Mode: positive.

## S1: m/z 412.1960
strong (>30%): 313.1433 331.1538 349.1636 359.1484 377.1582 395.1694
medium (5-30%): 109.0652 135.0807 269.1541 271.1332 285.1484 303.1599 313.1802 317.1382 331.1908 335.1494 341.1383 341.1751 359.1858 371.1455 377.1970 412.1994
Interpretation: C20H30NO8+; most likely C20H26O8 as [M+NH4]+. No structure assigned. RT = 6.0 min.
Peak formulas, by exact mass: 412.1994: precursor | 359.1484: C20H23O6+ | 341.1383: C20H21O5+ | 335.1494: C18H23O6+ | 331.1538: C19H23O5+ | 317.1382: C18H21O5+ | 313.1433: C19H21O4+ | 303.1599: C18H23O4+ | 285.1484: C18H21O3+ | 271.1332: C17H19O3+ | 269.1541: C18H21O2+ | 135.0807: C9H11O+ | 109.0652: C7H9O+

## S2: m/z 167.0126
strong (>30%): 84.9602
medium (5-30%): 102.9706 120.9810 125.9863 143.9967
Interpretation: Reads as inorganic or metal-containing ion. RT = 6.0 min

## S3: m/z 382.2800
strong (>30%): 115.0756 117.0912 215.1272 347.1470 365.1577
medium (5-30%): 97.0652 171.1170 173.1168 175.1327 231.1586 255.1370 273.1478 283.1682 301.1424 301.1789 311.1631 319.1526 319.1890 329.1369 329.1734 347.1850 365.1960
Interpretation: C18H40NO7+; most likely C18H36O7 as [M+NH4]+. No structure assigned. RT = 6.3 min

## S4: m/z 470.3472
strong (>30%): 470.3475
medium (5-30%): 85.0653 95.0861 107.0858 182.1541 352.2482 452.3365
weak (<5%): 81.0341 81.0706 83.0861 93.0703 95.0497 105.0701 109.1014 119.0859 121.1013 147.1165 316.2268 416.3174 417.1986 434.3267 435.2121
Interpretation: [M+H]+ of C26H47NO6; a weak lead is CCCCC(O)C(O)C=CC=C(CCCCC1NC(C)CCCC1CC(=O)O)CC(O)CO or something close to it. RT = 6.0 min.
Chance of each structure for C26H47NO6 [M+H]+: 0.34 CCCCC(O)C(O)C=CC=C(CCCCC1NC(C)CCCC1CC(=O)O)CC(O)CO | 0.66 other
Peak formulas, by exact mass: 470.3475: precursor | 452.3365: C26H46NO5+ | 434.3267: C26H44NO4+ | 416.3174: C26H42NO3+ | 352.2482: C20H34NO4+ | 182.1541: C11H20NO+ | 147.1165: C11H15+ | 121.1013: C9H13+ | 119.0859: C9H11+ | 109.1014: C8H13+ | 107.0858: C8H11+ | 105.0701: C8H9+ | 95.0861: C7H11+ | 95.0497: C6H7O+ | 93.0703: C7H9+ | 85.0653: C5H9O+ | 83.0861: C6H11+ | 81.0706: C6H9+ | 81.0341: C5H5O+

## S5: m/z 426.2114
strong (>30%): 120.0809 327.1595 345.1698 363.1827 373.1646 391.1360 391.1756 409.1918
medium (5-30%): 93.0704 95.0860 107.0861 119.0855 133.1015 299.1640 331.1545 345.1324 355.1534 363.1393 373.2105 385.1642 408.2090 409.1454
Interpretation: Mass differences fit H2O + NH3 to 391.1756. By mass alone: 133.1015 C10H13+, 120.0809 C8H10N+, 119.0855 C9H11+, 107.0861 C8H11+, 95.0860 C7H11+, 93.0704 C7H9+. Tentative formulas, best first: C21H32NO8+ 0.20. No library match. RT = 5.9 min

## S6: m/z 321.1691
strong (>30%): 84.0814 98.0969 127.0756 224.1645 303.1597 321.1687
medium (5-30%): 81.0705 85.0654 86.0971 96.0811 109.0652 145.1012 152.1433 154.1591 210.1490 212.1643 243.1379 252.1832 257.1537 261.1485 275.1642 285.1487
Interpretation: Mass differences fit H2O to 303.1597, 2 H2O to 285.1487, CH2O2 to 275.1642, CH2O2 + H2O to 257.1537. By mass alone: 154.1591 C10H20N+, 152.1433 C10H18N+, 145.1012 C11H13+, 127.0756 C7H11O2+, 109.0652 C7H9O+, 98.0969 C6H12N+, 96.0811 C6H10N+, 86.0971 C5H12N+, 85.0654 C5H9O+, 84.0814 C5H10N+, 81.0705 C6H9+. No confident formula. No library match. RT = 6.2 min

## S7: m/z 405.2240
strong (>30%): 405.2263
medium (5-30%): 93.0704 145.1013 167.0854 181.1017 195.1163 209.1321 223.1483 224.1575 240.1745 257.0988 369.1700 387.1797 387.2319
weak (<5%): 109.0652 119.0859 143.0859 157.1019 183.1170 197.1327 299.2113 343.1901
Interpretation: By mass alone: 157.1019 C12H13+, 145.1013 C11H13+, 143.0859 C11H11+, 119.0859 C9H11+, 109.0652 C7H9O+, 93.0704 C7H9+. No confident formula. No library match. RT = 6.2 min

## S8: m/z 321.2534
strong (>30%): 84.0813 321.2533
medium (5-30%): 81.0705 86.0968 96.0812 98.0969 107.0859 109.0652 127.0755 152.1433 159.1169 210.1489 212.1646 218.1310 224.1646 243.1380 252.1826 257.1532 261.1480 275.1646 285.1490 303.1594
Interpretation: By mass alone: 159.1169 C12H15+, 152.1433 C10H18N+, 127.0755 C7H11O2+, 109.0652 C7H9O+, 107.0859 C8H11+, 98.0969 C6H12N+, 96.0812 C6H10N+, 86.0968 C5H12N+, 84.0813 C5H10N+, 81.0705 C6H9+. No confident formula. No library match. RT = 6.2 min

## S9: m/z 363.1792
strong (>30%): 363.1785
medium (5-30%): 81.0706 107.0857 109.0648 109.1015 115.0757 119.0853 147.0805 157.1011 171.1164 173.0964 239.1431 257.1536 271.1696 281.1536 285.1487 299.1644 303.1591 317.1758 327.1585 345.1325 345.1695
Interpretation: Mass differences fit H2O to 345.1695, 2 H2O to 327.1585, C2H4O2 to 303.1591, CH2O2 + H2O to 299.1644. By mass alone: 157.1011 C12H13+, 119.0853 C9H11+, 115.0757 C6H11O2+, 109.1015 C8H13+, 109.0648 C7H9O+, 107.0857 C8H11+. No confident formula. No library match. RT = 6.0 min

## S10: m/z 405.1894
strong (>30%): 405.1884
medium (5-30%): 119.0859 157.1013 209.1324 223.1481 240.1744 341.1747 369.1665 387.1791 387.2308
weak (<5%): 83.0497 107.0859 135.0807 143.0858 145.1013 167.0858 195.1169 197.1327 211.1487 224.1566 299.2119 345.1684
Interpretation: Mass differences fit H2O to 387.1791, C2H4O2 to 345.1684, CH2O2 + H2O to 341.1747. By mass alone: 157.1013 C12H13+, 145.1013 C11H13+, 143.0858 C11H11+, 135.0807 C9H11O+, 119.0859 C9H11+, 107.0859 C8H11+, 83.0497 C5H7O+. No confident formula. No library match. RT = 6.1 min

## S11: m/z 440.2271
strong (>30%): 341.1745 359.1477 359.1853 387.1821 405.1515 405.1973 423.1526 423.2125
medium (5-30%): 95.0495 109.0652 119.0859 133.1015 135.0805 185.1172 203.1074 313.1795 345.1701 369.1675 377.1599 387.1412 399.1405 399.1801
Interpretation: C22H34NO8+; most likely C22H30O8 as [M+NH4]+. No structure assigned. RT = 6.1 min.
Peak formulas, by exact mass: 387.1821: C22H27O6+ | 377.1599: C20H25O7+ | 359.1853: C21H27O5+ | 345.1701: C20H25O5+ | 341.1745: C21H25O4+ | 313.1795: C20H25O3+ | 203.1074: C13H15O2+ | 185.1172: C10H17O3+ | 135.0805: C9H11O+ | 133.1015: C10H13+ | 119.0859: C9H11+ | 109.0652: C7H9O+ | 95.0495: C6H7O+

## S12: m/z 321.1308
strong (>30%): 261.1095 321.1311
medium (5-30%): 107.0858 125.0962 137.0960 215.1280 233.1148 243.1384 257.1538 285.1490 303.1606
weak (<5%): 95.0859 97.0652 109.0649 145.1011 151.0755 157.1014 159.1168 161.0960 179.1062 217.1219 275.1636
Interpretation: C15H22NaO6+; most likely C15H22O6 as [M+Na]+. No structure assigned. RT = 5.9 min.
Peak formulas, by exact mass: 321.1311: precursor | 261.1095: C13H18NaO4+ | 233.1148: C12H18NaO3+ | 217.1219: C14H17O2+ | 215.1280: C11H19O4+ | 179.1062: C11H15O2+ | 161.0960: C11H13O+ | 159.1168: C12H15+ | 157.1014: C12H13+ | 151.0755: C9H11O2+ | 145.1011: C11H13+ | 137.0960: C9H13O+ | 125.0962: C8H13O+ | 109.0649: C7H9O+ | 107.0858: C8H11+ | 97.0652: C6H9O+ | 95.0859: C7H11+

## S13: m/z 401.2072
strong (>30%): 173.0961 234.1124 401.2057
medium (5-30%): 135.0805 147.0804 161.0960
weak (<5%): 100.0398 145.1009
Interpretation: C22H29N2O5+; most likely C22H28N2O5 as [M+H]+. No structure assigned. RT = 6.1 min.
Chance of each structure for C22H28N2O5 [M+H]+: 0.20 CC(Cc1ccc(OCC2CNC(=O)O2)cc1)NCC(O)COc1ccccc1 (in silico) | 0.80 other
Peak formulas, by exact mass: 401.2057: precursor | 234.1124: C13H16NO3+ | 173.0961: C12H13O+ | 161.0960: C11H13O+ | 147.0804: C10H11O+ | 145.1009: C11H13+ | 135.0805: C9H11O+ | 100.0398: C4H6NO2+

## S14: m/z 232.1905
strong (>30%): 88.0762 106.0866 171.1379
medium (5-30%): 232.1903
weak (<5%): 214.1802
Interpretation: [M+H]+ of C12H25NO3, probably N,N-bis(2-hydroxyethyl)octanamide, CCCCCCCC(=O)N(CCO)CCO. Likely class: Fatty Acyls. RT = 6.3 min.
Chance of each structure for C12H25NO3 [M+H]+: 0.78 N,N-bis(2-hydroxyethyl)octanamide, CCCCCCCC(=O)N(CCO)CCO | 0.22 other
Peak formulas, by exact mass: 232.1903: precursor | 214.1802: C12H24NO2+ | 171.1379: C10H19O2+ | 106.0866: C4H12NO2+ (piece *N(CCO)CCO) | 88.0762: C4H10NO+

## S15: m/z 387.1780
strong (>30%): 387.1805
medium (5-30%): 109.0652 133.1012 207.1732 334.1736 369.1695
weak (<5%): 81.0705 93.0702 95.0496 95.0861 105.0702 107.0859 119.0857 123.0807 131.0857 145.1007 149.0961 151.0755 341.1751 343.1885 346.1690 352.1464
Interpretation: C20H28NaO6+; most likely C20H28O6 as [M+Na]+. No structure assigned. RT = 6.3 min.
Peak formulas, by exact mass: 387.1805: precursor | 343.1885: C19H28NaO4+ | 207.1732: C12H24NaO+ | 151.0755: C9H11O2+ | 149.0961: C10H13O+ | 145.1007: C11H13+ | 133.1012: C10H13+ | 131.0857: C10H11+ | 123.0807: C8H11O+ | 119.0857: C9H11+ | 109.0652: C7H9O+ | 107.0859: C8H11+ | 105.0702: C8H9+ | 95.0861: C7H11+ | 95.0496: C6H7O+ | 93.0702: C7H9+ | 81.0705: C6H9+

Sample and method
Source given for the study: environmental samples
Instrument: Q Exactive
Study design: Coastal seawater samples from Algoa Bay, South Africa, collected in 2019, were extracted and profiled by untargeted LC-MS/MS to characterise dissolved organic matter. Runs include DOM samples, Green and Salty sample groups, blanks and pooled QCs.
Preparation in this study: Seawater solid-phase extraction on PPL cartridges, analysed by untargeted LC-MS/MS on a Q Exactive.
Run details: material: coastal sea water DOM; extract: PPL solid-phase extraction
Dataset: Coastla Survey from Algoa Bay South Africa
Keywords: DOM, South Africa, Algoa Bay, Environmental Metabolomics, NTS
